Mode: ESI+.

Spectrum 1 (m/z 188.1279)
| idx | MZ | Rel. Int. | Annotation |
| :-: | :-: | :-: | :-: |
| 1 | 61.040 | 100 |  |
| 2 | 170.117 | 99 | C9H16NO2+ (loss of H2O) |
| 3 | 125.096 | 34 | C8H13O+ (loss of CH5NO2) |
| 4 | 107.086 | 27 | C8H11+ (loss of CH7NO3) |
| 5 | 135.080 | 25 | C9H11O+ (loss of 2 H2O + NH3) |
| 6 | 97.101 | 24 | C7H13+ (loss of C2H5NO3) |
| 7 | 142.123 | 19 | C8H16NO+ (loss of CH2O2) |
| 8 | 153.091 | 19 | C9H13O2+ (loss of H2O + NH3) |
| 9 | 171.121 | 12 |  |
| 10 | 124.112 | 11 | C8H14N+ (loss of CH2O2 + H2O) |
| 11 | 174.091 | 11 |  |
| 12 | 152.107 | 11 | C9H14NO+ (loss of 2 H2O) |
| 13 | 146.060 | 10 |  |
| 14 | 83.086 | 8 | C6H11+ |
| 15 | 67.054 | 7 | C5H7+ |
| 16 | 55.055 | 6 | C4H7+ |
| 17 | 83.060 | 6 |  |
| 18 | 93.070 | 3 |  |
| 19 | 79.054 | 3 |  |
| 20 | 128.071 | 2 |  |
| 21 | 109.101 | 2 |  |
| 22 | 104.045 | 2 |  |
Identity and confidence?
C9H18NO3+; most likely C9H17NO3 as [M+H]+. No structure assigned. (p = 0.93). Observed at 126 s.
Structure candidates for C9H17NO3 [M+H]+, most likely first: 9-amino-9-oxononanoic acid, NC(=O)CCCCCCCC(=O)O 0.52; 8-amino-7-oxononanoic acid, CC(N)C(=O)CCCCCC(=O)O 0.07; 8-amino-2-methyl-8-oxooctanoic acid, CC(CCCCCC(N)=O)C(=O)O 0.05; not listed 0.36

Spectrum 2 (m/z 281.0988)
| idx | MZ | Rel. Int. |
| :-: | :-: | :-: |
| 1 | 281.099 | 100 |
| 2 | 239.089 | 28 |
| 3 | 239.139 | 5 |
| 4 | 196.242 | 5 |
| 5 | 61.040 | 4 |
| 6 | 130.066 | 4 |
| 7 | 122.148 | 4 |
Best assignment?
Precursor loses C2H2O to 239.089. Observed at 125 s.

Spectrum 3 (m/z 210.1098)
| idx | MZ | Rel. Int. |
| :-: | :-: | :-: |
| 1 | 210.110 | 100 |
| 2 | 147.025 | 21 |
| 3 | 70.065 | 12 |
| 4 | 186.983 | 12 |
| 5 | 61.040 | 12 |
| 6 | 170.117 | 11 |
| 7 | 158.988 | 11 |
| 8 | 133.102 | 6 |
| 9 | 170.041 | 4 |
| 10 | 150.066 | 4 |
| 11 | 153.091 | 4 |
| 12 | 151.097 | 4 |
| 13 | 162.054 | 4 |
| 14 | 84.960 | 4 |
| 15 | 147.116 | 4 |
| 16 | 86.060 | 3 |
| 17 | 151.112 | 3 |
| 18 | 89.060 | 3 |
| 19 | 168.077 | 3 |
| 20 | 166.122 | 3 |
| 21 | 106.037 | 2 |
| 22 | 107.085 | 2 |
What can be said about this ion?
Composition C9H17NNaO3+; not identified further. Another ion of the same compound would help confirm this. Observed at 125 s.

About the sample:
Organism: Rattus norvegicus
Acquired on: Q Exactive
Preparation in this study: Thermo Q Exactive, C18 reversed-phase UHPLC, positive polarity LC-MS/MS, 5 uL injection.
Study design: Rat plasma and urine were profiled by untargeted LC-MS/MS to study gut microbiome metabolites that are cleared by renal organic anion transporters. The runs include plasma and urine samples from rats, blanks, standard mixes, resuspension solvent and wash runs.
Run details: method: C18 RP-UHPLC, Q Exactive, positive mode; material: urine
Keywords: Urine, Plasma, metabolomics
